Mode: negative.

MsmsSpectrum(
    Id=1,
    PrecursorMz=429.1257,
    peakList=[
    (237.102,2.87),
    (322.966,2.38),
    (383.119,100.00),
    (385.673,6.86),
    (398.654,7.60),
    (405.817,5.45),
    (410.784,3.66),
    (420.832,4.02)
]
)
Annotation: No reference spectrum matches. Tentative formulas, best first: C16H21N4O10-, score 0.35. Neutral losses: CH2O2 to 383.119. Observed at 5.8 min. Energy setting: 35.

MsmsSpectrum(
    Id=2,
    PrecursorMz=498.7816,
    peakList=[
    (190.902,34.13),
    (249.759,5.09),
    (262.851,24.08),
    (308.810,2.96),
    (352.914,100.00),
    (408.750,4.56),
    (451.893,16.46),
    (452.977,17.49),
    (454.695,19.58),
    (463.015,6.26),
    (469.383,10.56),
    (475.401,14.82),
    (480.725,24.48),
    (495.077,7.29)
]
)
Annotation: Reads as inorganic or metal-containing ion. Observed at 6.1 min. Energy setting: 35.

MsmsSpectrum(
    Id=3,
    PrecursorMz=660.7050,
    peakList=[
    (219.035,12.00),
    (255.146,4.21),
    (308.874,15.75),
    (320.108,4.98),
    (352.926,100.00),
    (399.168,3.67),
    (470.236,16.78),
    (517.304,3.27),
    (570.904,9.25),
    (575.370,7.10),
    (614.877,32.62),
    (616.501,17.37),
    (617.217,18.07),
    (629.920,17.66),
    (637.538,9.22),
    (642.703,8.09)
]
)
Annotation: Reads as inorganic or metal-containing ion. Observed at 6.2 min. Energy setting: 35.

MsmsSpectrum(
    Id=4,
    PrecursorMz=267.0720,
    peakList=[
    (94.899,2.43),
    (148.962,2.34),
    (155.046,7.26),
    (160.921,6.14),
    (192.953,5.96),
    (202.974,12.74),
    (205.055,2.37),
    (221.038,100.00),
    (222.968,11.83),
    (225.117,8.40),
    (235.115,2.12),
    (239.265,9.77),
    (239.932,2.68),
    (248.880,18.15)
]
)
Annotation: Ion formula probably C9H15O9-. This ion alone may not settle the call. Much of the strong signal is not assigned to this ion. Observed at 8.9 min. Energy setting: 35.

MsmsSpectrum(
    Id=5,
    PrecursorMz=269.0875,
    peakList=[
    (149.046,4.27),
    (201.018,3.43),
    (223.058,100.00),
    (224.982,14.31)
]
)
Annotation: Ion formula probably C9H17O9-. Much of the strong signal is not assigned to this ion. Observed at 9.2 min. Energy setting: 35.

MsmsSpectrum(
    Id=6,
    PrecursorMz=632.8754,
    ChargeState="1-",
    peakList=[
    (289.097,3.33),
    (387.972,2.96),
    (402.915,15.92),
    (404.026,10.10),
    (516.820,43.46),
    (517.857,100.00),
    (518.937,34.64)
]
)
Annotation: Reads as inorganic or metal-containing ion. Observed at 9.9 min. Energy setting: 35.

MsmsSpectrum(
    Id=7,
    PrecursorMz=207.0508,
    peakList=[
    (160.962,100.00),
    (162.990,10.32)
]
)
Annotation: Ion formula C7H11O7-; adduct and structure open. A better scan would help confirm this. Much of the strong signal is not assigned to this ion. Observed at 10.5 min. Energy setting: 35.

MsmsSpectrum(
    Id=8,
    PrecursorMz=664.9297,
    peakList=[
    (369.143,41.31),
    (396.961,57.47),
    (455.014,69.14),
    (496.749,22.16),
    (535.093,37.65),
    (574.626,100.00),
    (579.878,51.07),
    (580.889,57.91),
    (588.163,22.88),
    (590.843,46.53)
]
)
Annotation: Reads as inorganic or metal-containing ion. Observed at 11.8 min. Energy setting: 35.

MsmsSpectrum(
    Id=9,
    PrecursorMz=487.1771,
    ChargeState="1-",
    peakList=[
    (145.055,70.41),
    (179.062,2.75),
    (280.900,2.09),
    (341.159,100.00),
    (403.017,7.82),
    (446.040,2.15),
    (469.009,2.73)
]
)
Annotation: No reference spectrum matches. No confident formula. Observed at 11.8 min. Energy setting: 35.

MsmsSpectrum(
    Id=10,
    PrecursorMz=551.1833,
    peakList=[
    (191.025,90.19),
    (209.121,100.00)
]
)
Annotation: Ion formula probably C19H35O18-. This ion alone may not settle the call. Much of the strong signal is not assigned to this ion. Observed at 13.3 min. Energy setting: 35.

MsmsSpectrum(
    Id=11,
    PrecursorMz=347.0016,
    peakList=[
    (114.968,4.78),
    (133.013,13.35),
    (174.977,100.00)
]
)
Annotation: Reads as inorganic or metal-containing ion. Observed at 14.1 min. Energy setting: 35.

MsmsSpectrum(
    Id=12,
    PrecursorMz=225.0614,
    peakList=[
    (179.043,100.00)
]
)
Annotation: Ion formula probably C7H13O8-. A better scan would help confirm this. Much of the strong signal is not assigned to this ion. Observed at 14.5 min. Energy setting: 35.

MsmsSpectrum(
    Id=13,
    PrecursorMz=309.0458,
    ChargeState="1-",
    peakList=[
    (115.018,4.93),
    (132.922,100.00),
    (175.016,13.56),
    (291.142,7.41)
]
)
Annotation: Reads as inorganic or metal-containing ion. A better scan would help confirm this. Observed at 15.6 min. Energy setting: 35.

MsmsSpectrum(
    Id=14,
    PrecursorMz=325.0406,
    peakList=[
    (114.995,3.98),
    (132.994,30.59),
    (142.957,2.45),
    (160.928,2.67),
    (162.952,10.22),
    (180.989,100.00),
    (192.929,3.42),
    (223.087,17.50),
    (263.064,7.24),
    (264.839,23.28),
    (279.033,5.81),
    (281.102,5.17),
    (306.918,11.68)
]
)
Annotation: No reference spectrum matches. Tentative formulas, best first: C13H14N2O4PS-, score 0.16. The spectrum may be mixed. Observed at 16.3 min. Energy setting: 35.

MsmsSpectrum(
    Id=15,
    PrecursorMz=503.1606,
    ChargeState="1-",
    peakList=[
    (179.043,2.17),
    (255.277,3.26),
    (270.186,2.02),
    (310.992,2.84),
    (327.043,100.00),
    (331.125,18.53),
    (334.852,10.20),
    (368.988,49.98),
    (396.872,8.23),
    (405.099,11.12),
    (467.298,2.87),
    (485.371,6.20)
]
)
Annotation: Ion formula probably C18H31O16-. Observed at 16.8 min. Energy setting: 35.
Peak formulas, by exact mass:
  m/z 331.125 C11H23O11-
  m/z 327.043 C6H15O15-

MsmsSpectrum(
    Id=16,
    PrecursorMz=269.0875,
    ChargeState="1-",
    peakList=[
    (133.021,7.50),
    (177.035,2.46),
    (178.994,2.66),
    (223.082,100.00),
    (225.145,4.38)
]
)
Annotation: Ion formula probably C9H17O9-. Observed at 19.6 min. Energy setting: 35.
Peak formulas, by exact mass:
  m/z 223.082 C8H15O7-

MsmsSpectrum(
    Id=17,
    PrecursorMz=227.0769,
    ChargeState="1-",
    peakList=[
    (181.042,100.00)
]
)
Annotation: Ion formula C7H15O8-; adduct and structure open. This ion alone may not settle the call. Much of the strong signal is not assigned to this ion. The spectrum may be mixed. Observed at 19.9 min. Energy setting: 35.

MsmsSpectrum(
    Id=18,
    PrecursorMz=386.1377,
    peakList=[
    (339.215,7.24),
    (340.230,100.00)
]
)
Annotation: Ion formula probably C14H25O12-. The selected precursor is its M+1 isotope peak. Observed at 20.0 min. Energy setting: 35.

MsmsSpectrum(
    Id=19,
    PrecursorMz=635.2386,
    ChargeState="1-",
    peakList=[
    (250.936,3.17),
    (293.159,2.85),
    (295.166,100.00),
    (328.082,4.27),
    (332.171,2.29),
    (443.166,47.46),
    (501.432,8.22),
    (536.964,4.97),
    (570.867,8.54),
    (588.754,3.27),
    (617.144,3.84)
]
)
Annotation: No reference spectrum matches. Tentative formulas, best first: C37H35N2O8-, score 0.11. Observed at 20.4 min. Energy setting: 35.

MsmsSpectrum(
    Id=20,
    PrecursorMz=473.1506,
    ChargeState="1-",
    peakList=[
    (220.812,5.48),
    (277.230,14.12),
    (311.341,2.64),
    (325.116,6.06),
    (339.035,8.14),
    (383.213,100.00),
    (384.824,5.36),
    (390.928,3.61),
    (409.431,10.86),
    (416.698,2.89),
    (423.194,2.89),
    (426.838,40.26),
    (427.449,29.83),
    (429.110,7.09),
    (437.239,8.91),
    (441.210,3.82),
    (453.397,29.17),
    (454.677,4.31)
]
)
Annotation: Ion formula probably C17H29O15-. Much of the strong signal is not assigned to this ion. Observed at 21.0 min. Energy setting: 35.

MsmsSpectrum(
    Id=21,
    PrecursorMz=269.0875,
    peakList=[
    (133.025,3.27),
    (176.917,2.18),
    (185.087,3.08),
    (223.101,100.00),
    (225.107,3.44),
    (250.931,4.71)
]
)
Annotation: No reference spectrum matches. Tentative formulas, best first: C10H21O4S2-, score 0.10. Observed at 22.8 min. Energy setting: 35.

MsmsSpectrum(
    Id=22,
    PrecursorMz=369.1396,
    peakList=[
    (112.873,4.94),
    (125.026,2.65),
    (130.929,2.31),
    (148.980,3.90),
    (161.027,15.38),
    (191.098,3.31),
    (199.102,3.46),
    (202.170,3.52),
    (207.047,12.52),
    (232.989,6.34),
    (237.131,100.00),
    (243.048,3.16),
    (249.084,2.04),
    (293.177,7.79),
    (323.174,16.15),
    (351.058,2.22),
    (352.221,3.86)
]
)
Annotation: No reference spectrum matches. Tentative formulas, best first: C19H21N4O2S-, score 0.09. Observed at 24.2 min. Energy setting: 35.

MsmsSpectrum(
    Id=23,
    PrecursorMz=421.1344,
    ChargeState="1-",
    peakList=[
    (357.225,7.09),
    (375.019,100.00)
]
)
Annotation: Ion formula probably C17H25O12-. Much of the strong signal is not assigned to this ion. Observed at 25.2 min. Energy setting: 35.

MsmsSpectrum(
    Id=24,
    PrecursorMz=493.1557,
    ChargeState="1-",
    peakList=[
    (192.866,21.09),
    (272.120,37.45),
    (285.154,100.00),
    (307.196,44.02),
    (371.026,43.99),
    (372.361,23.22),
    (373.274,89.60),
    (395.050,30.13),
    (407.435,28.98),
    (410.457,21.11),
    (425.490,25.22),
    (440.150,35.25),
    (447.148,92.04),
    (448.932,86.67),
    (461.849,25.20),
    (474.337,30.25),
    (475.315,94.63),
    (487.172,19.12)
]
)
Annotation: Ion formula probably C20H29O14-. Much of the strong signal is not assigned to this ion. Observed at 27.2 min. Energy setting: 35.

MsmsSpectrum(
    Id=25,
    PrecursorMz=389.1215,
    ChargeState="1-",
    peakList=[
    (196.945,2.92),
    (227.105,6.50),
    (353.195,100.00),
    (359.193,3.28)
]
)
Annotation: Ion formula C14H26ClO10-; adduct and structure open. This ion alone may not settle the call. Much of the strong signal is not assigned to this ion. Observed at 27.7 min. Energy setting: 35.

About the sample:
Listed for the study as a whole: Petroselinum crispum, blank sample
Instrument: LTQ-FT (Thermo Fisher Scientific)
This injection: treatment: cultivation shelf grown; cultivar: Paramount; tissue: shoot; organism: Petroselinum crispum
Title: LC-MS analysis of parsley
